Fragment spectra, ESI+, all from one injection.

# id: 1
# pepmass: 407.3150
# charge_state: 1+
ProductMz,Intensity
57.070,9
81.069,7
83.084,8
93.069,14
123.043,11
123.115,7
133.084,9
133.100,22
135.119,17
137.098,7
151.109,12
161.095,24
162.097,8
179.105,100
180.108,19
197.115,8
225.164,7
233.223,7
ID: Composition C25H43O4+; not identified further. A better scan would help confirm this. Elutes at 519 s.

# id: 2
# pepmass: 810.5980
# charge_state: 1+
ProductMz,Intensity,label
57.071,4,
67.054,7,C5H7+
86.096,14,C5H12N+
146.982,38,
184.073,100,
185.074,4,
235.096,5,C13H15O4+
627.531,11,C41H71O4+
751.524,6,C43H76O8P+ (C3H9N lost)
ID: Ion C46H85NO8P+, likely [M+H]+ of C46H84NO8P; structure open. Likely class: Glycerophospholipids. A better scan would help confirm this. Estimated probability 0.83. Elutes at 512 s.

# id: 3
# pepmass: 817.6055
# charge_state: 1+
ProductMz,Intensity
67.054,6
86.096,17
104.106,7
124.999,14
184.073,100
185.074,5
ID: By mass alone: 86.096 C5H12N+, 67.054 C5H7+. No confident formula. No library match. Elutes at 504 s.

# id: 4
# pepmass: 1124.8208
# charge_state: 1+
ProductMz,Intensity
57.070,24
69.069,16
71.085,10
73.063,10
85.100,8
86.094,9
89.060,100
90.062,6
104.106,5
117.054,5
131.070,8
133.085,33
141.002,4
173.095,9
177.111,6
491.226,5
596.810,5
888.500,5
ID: By mass alone: 89.060 C4H9O2+, 85.100 C6H13+, 71.085 C5H11+, 69.069 C5H9+, 57.070 C4H9+. Commonly read as 89.060 (polyethylene glycol unit), though other structures fit. No confident formula. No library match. Elutes at 506 s.

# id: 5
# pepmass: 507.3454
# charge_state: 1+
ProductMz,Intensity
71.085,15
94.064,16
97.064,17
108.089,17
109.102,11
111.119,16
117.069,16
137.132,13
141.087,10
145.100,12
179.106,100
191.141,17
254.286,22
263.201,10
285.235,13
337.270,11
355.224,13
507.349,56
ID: By mass alone: 137.132 C10H17+, 71.085 C5H11+. No confident formula. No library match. Elutes at 509 s.

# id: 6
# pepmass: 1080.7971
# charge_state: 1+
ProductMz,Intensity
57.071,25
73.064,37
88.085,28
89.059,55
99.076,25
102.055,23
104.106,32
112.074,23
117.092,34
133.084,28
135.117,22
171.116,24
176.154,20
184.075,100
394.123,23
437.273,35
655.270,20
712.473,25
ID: By mass alone: 171.116 C13H15+, 135.117 C10H15+, 104.106 C5H14NO+, 102.055 C4H8NO2+, 89.059 C4H9O2+. Commonly read as 104.106 (choline), 89.059 (polyethylene glycol unit), though other structures fit. No confident formula. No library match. Elutes at 511 s.

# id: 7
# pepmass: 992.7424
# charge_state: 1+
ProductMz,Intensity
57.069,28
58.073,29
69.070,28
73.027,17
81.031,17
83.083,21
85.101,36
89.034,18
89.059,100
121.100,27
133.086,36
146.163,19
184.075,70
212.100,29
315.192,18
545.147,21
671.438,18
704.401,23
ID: By mass alone: 121.100 C9H13+, 89.059 C4H9O2+, 85.101 C6H13+, 69.070 C5H9+, 57.069 C4H9+. Commonly read as 89.059 (polyethylene glycol unit), though other structures fit. No confident formula. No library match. Elutes at 517 s.

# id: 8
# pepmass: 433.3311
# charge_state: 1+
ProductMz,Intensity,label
107.085,5,C8H11+
133.100,12,C10H13+
179.106,100,C11H15O2+
180.110,17,
197.118,5,C11H17O3+
ID: Ion C27H45O4+, likely [M+H]+ of C27H44O4; structure open. Estimated probability 0.75. Elutes at 527 s.

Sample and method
Organism or sample type: Tunicata
Mass spectrometer: 6545 Q-TOF LC/MS
Preparation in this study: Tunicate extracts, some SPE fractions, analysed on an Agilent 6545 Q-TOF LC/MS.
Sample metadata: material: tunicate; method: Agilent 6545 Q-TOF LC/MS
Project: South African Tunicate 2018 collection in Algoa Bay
